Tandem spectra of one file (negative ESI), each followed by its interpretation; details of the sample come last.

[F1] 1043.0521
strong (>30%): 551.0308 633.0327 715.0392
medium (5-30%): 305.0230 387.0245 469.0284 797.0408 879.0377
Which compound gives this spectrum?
Probably not a sample metabolite as such: salt cluster ion, C26H39O26Na12-. Eluted at 5.1 min.

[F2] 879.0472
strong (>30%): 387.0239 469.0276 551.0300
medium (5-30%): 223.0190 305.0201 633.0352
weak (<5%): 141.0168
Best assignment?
Probably not a sample metabolite as such: salt cluster ion, C22H33O22Na10-. Eluted at 5.1 min.

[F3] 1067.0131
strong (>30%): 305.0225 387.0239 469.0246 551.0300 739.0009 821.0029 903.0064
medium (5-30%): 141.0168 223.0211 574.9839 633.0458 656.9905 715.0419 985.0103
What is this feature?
Probably not a sample metabolite as such: salt cluster ion, C24H39O28Na11K-. Eluted at 5.1 min.

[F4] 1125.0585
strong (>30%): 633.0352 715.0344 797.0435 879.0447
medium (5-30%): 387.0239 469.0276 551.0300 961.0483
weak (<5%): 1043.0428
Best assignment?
Probably not a sample metabolite as such: salt cluster ion, C28H42O28Na13-. Eluted at 5.1 min.

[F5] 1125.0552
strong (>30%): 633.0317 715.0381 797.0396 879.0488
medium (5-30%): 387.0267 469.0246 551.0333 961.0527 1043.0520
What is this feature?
Probably not a sample metabolite as such: salt cluster ion, C28H42O28Na13-. Eluted at 5.1 min.

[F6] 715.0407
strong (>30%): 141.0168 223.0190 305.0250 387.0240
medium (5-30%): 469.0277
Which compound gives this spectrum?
Probably not a sample metabolite as such: salt cluster ion, C18H27O18Na8-. Eluted at 5.1 min.

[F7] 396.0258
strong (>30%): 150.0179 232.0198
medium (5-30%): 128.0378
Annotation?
Not annotated. Eluted at 5.2 min.

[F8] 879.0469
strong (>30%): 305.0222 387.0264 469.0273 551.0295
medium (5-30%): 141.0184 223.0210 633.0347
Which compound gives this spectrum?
Probably not a sample metabolite as such: salt cluster ion, C22H33O22Na10-. Eluted at 5.2 min.

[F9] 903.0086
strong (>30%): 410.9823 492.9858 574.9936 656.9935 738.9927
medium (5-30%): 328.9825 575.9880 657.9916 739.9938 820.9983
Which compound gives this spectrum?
Probably not a sample metabolite as such: salt cluster ion, C20H31O22F3Na8K-. Eluted at 5.2 min.

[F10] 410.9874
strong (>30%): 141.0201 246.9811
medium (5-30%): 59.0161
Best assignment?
Reads as inorganic or metal-containing ion. A better scan would help confirm this. Eluted at 5.2 min.

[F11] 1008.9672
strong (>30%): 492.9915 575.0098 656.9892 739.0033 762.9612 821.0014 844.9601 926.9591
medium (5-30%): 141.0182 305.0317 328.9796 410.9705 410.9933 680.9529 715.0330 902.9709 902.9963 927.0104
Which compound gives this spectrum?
Probably not a sample metabolite as such: salt cluster ion, C22H36O26PNa8K2-. A better scan would help confirm this. Eluted at 5.2 min.

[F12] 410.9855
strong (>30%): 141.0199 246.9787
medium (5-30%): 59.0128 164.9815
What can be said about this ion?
Reads as inorganic or metal-containing ion. A better scan would help confirm this. Eluted at 5.2 min.

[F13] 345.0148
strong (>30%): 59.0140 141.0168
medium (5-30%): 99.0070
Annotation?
Probably not a sample metabolite as such: salt cluster ion, C8H13O9Na4-. Eluted at 5.3 min.

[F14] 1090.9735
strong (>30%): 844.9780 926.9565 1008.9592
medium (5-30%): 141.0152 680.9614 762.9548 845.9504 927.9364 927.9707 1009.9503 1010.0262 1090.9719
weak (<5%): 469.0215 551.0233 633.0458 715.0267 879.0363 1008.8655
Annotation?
Probably not a sample metabolite as such: salt cluster ion, C24H39O28PNa9K2-. A better scan would help confirm this. Eluted at 5.3 min.

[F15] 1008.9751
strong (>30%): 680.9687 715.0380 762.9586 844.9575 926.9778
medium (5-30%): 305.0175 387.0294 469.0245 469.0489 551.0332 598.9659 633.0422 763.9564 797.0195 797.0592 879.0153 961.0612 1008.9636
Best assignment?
Probably not a sample metabolite as such: salt cluster ion, C22H36O26PNa8K2-. A better scan would help confirm this. Eluted at 5.3 min.

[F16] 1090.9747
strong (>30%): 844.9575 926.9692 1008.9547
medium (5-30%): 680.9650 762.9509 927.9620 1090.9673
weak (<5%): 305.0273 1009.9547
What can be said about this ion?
Probably not a sample metabolite as such: salt cluster ion, C24H39O28PNa9K2-. A better scan would help confirm this. Eluted at 5.3 min.

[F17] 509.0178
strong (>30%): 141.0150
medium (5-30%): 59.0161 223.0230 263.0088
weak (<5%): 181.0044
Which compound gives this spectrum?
Probably not a sample metabolite as such: salt cluster ion, C12H19O13Na6-. Eluted at 5.3 min.

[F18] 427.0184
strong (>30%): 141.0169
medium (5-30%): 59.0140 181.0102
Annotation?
Probably not a sample metabolite as such: salt cluster ion, C10H16O11Na5-. Eluted at 5.4 min.

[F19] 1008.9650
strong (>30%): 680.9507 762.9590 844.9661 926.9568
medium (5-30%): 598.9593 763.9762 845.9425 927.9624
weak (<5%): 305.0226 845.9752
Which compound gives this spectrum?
Probably not a sample metabolite as such: salt cluster ion, C22H36O26PNa8K2-. Eluted at 5.4 min.

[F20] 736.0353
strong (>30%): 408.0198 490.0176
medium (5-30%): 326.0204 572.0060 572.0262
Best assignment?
Formula candidates: C32H19NO18P- (score 0.14, explains 95%). Eluted at 5.4 min.

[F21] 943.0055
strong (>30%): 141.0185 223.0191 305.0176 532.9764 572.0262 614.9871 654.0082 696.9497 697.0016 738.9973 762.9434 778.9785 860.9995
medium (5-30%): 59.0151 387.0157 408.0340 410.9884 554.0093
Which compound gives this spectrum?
Mass differences fit C6H12O6 to 762.9434. Small ions: 59.0151 C2H3O2-. Eluted at 5.4 min.

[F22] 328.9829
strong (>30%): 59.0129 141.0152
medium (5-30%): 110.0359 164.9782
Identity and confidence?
Formula candidates: C9H5N4O8S- (score 0.45, explains 82%); C12H10ClN2O3S2- (score 0.12, explains 88%). Small ions: 59.0129 C2H3O2-. Eluted at 5.4 min.

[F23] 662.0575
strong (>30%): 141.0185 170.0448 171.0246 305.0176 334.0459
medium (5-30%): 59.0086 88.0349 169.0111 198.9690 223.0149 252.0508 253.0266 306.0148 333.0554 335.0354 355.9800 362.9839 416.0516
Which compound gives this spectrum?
Formula candidates: C27H21NO17P- (score 0.08, explains 94%). Eluted at 5.4 min.

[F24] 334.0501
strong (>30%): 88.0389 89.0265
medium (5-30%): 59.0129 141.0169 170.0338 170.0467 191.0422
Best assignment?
Formula candidates: C14H12N3O5S- (score 0.55, explains 100%). Top candidate: [M-H]- of C14H13N3O5S. Assuming C14H12N3O5S-: assigned ions: 170.0467 C7H8NO4-, 88.0389 C3H6NO2-, 59.0129 C2H3O2-. Eluted at 5.4 min.

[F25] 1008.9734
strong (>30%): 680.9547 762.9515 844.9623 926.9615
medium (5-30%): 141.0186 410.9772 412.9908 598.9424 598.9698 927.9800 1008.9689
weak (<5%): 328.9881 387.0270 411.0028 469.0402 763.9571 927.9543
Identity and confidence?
Probably not a sample metabolite as such: salt cluster ion, C22H36O26PNa8K2-. Eluted at 5.4 min.

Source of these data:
Sample origin: Homo sapiens
Instrument: ABI Sciex 6600 TripleTOF
Preparation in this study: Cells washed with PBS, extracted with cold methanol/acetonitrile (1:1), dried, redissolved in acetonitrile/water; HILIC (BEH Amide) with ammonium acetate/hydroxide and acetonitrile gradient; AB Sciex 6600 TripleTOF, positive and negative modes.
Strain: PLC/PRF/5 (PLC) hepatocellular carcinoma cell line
Material: Cultured cells
Genotype: circLARP2 knockout
Run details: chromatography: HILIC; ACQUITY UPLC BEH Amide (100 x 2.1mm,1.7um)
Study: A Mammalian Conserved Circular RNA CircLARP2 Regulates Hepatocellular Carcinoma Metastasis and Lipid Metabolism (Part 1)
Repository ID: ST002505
